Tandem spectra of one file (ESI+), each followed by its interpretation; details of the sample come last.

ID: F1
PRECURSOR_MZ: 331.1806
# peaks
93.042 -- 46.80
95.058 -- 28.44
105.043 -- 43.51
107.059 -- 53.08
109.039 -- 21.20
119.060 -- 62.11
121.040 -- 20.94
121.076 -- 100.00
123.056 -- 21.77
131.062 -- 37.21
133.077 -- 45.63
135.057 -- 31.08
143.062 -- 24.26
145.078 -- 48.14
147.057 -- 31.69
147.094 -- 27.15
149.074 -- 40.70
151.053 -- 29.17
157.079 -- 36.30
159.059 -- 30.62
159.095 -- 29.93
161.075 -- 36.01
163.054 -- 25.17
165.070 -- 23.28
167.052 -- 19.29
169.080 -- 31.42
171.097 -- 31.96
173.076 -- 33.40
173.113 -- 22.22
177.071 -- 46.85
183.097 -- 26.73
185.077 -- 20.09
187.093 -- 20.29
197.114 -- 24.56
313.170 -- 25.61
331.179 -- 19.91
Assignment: Precursor loses H2O to 313.170. Fragments with one fitting formula: 123.056 C6H7N2O+, 119.060 C7H7N2+. No formula scored well. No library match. Elutes at 3.4 min.

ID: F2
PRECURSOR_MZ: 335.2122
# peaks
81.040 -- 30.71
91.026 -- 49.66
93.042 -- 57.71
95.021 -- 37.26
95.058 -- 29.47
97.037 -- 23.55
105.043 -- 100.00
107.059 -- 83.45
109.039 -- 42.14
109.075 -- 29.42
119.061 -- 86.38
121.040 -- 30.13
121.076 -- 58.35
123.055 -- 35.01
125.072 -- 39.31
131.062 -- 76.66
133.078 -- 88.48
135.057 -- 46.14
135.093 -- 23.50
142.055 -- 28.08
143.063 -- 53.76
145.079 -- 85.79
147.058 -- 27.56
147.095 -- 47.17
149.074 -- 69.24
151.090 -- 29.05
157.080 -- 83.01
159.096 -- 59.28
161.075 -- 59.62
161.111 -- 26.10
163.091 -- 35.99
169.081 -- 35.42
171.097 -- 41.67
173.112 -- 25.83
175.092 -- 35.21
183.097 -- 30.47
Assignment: Fragments with one fitting formula: 123.055 C6H7N2O+, 119.061 C7H7N2+. No formula scored well. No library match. Elutes at 3.5 min.

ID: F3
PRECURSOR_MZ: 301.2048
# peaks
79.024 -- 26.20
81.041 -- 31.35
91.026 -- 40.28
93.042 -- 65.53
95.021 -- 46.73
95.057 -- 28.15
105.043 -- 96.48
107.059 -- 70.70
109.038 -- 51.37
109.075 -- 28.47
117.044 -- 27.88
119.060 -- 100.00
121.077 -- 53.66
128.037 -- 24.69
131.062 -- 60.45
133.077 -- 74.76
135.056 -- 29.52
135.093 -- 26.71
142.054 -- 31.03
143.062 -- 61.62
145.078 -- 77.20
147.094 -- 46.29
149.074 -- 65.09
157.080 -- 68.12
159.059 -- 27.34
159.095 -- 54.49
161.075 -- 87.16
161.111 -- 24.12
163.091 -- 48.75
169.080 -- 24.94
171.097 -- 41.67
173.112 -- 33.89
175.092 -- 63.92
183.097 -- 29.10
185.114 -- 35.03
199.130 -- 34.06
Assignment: No formula scored well. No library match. Elutes at 3.6 min.

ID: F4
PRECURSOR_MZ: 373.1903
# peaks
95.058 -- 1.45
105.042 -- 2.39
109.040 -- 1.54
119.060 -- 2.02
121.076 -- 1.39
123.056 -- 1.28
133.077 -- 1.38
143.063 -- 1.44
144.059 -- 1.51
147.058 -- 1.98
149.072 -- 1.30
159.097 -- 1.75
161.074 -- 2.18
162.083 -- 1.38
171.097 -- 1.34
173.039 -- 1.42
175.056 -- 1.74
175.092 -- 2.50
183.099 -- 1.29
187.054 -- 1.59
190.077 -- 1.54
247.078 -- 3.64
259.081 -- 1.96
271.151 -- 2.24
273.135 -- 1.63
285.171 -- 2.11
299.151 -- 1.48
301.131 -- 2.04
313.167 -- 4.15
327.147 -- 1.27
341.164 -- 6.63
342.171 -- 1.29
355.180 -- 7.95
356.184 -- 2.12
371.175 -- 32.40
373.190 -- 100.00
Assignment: Precursor loses H2O to 355.180, CH4O to 341.164. No formula scored well. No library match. Elutes at 3.3 min.

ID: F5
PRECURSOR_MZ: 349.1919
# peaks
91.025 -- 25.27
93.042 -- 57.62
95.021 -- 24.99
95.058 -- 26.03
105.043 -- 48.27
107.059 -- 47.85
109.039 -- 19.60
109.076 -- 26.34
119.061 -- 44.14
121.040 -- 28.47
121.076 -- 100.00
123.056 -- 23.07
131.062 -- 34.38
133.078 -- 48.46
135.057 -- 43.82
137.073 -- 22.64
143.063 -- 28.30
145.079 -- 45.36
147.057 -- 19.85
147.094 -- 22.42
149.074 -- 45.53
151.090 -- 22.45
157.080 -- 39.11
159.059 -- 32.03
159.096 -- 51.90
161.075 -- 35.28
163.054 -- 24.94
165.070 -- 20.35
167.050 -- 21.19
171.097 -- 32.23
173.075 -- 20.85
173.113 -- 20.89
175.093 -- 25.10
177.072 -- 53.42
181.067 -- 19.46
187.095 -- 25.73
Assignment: Fragments with one fitting formula: 123.056 C6H7N2O+, 119.061 C7H7N2+, 109.076 C6H9N2+. No formula scored well. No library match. Elutes at 3.5 min.

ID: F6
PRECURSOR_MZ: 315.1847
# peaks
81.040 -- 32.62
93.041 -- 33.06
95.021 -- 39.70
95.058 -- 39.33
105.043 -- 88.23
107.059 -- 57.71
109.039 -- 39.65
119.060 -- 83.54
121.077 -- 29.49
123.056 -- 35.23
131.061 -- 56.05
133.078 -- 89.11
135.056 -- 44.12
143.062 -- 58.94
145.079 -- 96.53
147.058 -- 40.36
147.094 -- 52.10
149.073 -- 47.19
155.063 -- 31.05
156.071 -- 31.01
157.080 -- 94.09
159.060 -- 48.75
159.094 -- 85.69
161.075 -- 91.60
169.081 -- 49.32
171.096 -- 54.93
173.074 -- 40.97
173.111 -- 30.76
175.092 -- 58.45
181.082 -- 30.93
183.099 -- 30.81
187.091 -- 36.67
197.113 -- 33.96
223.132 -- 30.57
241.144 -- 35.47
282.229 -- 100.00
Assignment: Fragments with one fitting formula: 119.060 C7H7N2+, 109.039 C5H5N2O+. No formula scored well. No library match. Elutes at 3.1 min.

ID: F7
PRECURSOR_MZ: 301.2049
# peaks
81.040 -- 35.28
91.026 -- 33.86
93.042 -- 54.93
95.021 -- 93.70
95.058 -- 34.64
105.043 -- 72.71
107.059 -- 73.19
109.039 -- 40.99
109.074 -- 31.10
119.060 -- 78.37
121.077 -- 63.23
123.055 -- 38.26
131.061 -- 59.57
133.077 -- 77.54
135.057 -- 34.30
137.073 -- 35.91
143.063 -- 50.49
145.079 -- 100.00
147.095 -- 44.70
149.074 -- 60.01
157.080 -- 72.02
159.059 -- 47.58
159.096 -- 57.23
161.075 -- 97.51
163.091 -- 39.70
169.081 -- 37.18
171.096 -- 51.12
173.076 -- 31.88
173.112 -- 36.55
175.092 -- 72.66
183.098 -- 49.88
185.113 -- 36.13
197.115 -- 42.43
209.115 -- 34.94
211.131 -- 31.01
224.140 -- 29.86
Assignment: No formula scored well. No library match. Elutes at 3.1 min.

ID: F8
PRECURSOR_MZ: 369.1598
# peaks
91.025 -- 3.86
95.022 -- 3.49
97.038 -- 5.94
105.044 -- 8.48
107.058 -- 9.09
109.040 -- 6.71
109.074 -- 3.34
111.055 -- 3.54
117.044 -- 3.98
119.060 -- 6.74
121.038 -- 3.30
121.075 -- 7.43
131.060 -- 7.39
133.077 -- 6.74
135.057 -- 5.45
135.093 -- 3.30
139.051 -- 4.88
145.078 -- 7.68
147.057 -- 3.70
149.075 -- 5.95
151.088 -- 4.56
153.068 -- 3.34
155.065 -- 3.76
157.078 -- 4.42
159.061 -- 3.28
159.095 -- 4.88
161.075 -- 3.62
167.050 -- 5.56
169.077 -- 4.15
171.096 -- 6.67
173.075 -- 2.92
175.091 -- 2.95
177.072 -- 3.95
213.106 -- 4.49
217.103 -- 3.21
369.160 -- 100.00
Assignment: Tentative composition C16H25N4O4S+. Estimated probability 0.57. Elutes at 3.4 min.
Fragment ions: 109.040 C5H5N2O+; 111.055 C5H7N2O+; 119.060 C7H7N2+; 139.051 C6H7N2O2+; 149.075 C5H13N2OS+; 153.068 C4H13N2O2S+; 159.095 C7H15N2S+; 167.050 C7H9N3S+•; 173.075 C7H13N2OS+; 177.072 C11H13S+; 213.106 C10H17N2OS+; 369.160 precursor

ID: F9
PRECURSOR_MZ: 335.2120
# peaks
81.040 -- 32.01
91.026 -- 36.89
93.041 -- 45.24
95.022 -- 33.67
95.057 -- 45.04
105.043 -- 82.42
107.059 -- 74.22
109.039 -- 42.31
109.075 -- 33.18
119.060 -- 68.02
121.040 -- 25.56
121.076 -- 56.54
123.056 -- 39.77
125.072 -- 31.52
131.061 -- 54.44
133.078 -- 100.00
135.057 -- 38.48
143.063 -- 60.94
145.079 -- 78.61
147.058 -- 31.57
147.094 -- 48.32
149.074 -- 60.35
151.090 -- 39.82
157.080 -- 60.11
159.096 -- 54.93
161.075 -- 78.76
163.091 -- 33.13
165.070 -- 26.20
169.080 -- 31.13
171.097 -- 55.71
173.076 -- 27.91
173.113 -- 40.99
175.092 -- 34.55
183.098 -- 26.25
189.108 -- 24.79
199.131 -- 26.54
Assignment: Fragments with one fitting formula: 123.056 C6H7N2O+, 119.060 C7H7N2+. No formula scored well. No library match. Elutes at 3.5 min.

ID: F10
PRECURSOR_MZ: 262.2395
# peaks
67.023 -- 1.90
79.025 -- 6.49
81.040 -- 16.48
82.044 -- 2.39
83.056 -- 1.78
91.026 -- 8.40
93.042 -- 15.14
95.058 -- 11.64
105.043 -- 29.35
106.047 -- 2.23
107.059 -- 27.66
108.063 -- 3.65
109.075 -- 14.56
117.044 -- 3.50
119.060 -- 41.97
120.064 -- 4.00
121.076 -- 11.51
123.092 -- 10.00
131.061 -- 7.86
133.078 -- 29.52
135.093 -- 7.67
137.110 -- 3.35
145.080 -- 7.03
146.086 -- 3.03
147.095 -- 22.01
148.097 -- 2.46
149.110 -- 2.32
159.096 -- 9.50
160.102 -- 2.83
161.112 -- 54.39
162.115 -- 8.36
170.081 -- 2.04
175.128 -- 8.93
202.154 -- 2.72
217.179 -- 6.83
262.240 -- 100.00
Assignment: No formula scored well. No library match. Elutes at 3.4 min.

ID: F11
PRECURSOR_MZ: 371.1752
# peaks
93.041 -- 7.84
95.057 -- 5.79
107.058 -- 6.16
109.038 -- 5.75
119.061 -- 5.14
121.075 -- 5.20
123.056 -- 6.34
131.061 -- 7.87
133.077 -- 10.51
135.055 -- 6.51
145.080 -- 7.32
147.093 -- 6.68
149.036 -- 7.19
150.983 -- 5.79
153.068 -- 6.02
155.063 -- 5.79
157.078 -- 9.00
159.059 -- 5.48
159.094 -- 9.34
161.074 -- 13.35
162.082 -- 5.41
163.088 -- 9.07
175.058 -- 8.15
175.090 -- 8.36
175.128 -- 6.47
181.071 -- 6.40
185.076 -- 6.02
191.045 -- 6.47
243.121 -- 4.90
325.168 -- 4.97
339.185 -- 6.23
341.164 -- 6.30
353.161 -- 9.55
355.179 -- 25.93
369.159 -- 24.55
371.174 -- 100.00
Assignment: Precursor loses CH2O to 341.164, CH2O2 to 325.168. Fragments with one fitting formula: 119.061 C7H7N2+. No formula scored well. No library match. Elutes at 3.5 min.

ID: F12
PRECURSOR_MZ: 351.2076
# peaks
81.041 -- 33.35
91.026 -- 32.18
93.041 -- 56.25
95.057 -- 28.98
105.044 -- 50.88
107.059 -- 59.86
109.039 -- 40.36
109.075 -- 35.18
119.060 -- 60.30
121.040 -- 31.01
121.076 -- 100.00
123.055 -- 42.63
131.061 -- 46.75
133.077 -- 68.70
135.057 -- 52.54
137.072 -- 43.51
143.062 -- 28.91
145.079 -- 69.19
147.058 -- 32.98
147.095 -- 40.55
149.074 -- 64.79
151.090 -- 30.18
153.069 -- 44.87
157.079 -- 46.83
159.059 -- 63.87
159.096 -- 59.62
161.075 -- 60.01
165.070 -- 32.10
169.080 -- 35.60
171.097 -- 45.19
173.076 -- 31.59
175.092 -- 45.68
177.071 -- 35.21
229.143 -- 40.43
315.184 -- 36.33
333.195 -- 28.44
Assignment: Precursor loses H2O to 333.195. Fragments with one fitting formula: 123.055 C6H7N2O+, 119.060 C7H7N2+. No formula scored well. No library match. Elutes at 3.5 min.

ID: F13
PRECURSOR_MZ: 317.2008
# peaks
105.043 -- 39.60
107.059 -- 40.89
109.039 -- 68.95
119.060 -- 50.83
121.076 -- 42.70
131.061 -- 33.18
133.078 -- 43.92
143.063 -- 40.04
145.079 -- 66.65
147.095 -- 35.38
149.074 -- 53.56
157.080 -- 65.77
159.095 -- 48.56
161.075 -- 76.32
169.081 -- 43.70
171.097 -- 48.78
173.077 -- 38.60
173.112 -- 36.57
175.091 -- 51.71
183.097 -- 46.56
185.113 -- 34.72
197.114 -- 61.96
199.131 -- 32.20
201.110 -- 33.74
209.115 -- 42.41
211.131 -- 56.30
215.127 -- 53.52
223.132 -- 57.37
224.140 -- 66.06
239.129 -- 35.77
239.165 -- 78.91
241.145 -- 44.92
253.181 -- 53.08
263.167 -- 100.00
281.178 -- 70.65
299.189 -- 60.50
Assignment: Precursor loses H2O to 299.189. Fragments with one fitting formula: 119.060 C7H7N2+. No formula scored well. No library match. Elutes at 3.1 min.

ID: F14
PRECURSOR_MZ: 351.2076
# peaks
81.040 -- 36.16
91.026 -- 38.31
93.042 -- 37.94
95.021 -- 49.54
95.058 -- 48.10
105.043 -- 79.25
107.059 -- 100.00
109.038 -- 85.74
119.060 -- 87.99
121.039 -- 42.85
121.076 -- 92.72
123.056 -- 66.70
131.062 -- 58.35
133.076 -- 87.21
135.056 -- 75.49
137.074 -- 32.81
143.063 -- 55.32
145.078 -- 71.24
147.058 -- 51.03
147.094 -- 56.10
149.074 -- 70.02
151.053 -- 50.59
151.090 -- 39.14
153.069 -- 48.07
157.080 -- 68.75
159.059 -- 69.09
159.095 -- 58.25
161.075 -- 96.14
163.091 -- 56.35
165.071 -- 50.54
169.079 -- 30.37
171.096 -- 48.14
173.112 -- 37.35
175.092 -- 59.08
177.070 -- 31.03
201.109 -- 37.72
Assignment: Fragments with one fitting formula: 123.056 C6H7N2O+, 119.060 C7H7N2+. No formula scored well. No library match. Elutes at 3.4 min.

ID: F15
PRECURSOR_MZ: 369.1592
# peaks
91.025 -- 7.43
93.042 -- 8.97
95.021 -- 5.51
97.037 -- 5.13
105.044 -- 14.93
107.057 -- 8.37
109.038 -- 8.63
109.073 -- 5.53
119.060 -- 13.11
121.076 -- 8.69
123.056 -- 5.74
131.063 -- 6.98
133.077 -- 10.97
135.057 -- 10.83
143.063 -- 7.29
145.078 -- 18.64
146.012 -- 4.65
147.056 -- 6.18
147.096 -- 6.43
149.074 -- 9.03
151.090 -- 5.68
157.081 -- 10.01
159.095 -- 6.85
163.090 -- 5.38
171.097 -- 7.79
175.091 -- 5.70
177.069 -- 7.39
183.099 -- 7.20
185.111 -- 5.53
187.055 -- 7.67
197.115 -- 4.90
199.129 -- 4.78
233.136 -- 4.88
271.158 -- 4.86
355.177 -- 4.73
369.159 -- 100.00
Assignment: Fragments with one fitting formula: 119.060 C7H7N2+. No formula scored well. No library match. Elutes at 3.3 min.

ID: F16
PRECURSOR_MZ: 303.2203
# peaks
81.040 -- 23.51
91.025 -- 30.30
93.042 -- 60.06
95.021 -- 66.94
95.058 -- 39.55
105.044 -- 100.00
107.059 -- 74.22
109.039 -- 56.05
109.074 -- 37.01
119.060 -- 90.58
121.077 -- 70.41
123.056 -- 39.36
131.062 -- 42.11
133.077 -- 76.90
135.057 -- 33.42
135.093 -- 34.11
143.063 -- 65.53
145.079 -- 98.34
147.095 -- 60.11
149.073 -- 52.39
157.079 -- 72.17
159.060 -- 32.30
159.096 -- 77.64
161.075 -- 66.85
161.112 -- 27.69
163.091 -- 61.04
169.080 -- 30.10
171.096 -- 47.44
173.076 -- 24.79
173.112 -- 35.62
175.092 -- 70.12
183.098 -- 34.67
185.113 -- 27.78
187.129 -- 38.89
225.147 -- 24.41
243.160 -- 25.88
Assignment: No formula scored well. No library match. Elutes at 3.1 min.

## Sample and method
Species: Sarcophyton glaucum
Instrument: maXis
Sample: genotype: clade D; method: C18 reverse phase, ESI positive, maXis; material: soft coral tissue, dried; latitude and longitude as deposited: 7.21 N, 134.38 E; extract: dichloromethane-methanol (1:1)
Dataset: Sarcophyton coral samples from Palau
Keywords: coral
